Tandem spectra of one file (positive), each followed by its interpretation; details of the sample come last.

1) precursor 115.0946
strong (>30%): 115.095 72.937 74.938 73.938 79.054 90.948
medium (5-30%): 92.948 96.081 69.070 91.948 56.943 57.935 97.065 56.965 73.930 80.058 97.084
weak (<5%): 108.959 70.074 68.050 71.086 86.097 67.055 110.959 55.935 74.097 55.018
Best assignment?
Unassigned. tR 60 s.

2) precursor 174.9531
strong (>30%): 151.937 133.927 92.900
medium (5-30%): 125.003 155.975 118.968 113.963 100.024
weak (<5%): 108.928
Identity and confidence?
Likely inorganic or metal-containing ion. Confidence 0.80. tR 101 s.

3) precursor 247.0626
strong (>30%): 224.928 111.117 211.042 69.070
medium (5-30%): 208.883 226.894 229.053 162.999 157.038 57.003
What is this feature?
Neutral losses: 2 H2O to 211.042. tR 135 s.

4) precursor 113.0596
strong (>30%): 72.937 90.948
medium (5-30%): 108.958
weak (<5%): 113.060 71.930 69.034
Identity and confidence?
Ion formula probably C6H9O2+. Some main peaks are unassigned, so the spectrum may be mixed. tR 173 s.

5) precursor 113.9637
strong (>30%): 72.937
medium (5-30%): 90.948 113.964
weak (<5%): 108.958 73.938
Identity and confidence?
Reads as iron adduct ion (FeC2H4NO+). Confidence 0.96. tR 183 s.

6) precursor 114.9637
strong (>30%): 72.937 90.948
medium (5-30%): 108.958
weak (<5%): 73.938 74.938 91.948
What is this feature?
Likely inorganic or metal-containing ion. Confidence 0.80. tR 204 s.

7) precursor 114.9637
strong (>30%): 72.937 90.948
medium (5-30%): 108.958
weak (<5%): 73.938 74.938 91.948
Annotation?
Likely inorganic or metal-containing ion. Confidence 0.80. tR 240 s.

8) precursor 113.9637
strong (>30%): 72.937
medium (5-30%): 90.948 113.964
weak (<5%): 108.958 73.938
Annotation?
Reads as iron adduct ion (FeC2H4NO+). Confidence 0.96. tR 246 s.

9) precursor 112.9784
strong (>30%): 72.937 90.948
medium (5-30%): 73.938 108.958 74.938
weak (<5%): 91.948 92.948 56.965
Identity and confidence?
Likely inorganic or metal-containing ion. Confidence 0.80. tR 263 s.

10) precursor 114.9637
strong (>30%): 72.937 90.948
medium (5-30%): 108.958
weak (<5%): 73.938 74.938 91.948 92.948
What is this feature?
Likely inorganic or metal-containing ion. Confidence 0.80. tR 300 s.

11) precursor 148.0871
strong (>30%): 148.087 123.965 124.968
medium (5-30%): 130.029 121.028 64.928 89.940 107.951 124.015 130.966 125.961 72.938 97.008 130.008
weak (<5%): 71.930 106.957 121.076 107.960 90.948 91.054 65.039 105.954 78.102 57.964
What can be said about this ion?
Ion formula probably C8H10N3+. This spectrum alone may not be enough to confirm it. Some main peaks are unassigned, so the spectrum may be mixed. tR 314 s.

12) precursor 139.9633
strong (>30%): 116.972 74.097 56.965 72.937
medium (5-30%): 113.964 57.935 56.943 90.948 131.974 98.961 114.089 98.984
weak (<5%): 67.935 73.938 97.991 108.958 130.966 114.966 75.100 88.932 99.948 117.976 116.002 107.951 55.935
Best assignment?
Likely inorganic or metal-containing ion. Confidence 0.80. tR 317 s.

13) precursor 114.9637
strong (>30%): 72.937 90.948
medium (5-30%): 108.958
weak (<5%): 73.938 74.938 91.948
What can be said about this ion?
Likely inorganic or metal-containing ion. Confidence 0.80. tR 361 s.

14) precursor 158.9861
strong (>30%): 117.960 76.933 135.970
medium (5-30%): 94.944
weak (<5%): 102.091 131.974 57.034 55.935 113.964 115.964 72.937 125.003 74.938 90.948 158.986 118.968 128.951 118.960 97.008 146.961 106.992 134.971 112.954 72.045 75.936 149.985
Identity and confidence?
Likely inorganic or metal-containing ion. Confidence 0.80. tR 372 s.

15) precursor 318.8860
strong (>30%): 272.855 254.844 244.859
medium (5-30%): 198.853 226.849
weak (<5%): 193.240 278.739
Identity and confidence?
Likely inorganic or metal-containing ion. Confidence 0.80. tR 394 s.

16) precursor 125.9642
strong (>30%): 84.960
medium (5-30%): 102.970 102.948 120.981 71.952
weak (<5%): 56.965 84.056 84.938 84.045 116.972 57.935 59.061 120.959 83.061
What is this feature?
Likely inorganic or metal-containing ion. Confidence 0.80. tR 407 s.

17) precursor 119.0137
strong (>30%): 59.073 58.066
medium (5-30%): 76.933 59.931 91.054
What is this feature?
No annotation. tR 416 s.

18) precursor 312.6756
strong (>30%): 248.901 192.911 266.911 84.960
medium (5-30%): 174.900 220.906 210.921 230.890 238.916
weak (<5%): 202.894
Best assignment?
Likely inorganic or metal-containing ion. Confidence 0.80. tR 439 s.

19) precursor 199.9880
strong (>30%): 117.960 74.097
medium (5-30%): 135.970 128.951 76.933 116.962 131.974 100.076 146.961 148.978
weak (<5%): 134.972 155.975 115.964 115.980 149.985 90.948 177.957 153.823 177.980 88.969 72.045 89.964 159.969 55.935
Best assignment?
Likely inorganic or metal-containing ion. Confidence 0.80. tR 451 s.

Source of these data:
Mass spectrometer: Q Exactive
Sample metadata: method: C18 reversed-phase UHPLC, Q Exactive, LC-MS/MS; run type: standard; material: Sigma chemical standard mixture
Project: ONR - Primary - Standards
Keywords: metabolomics, ONR, SEED, Standards
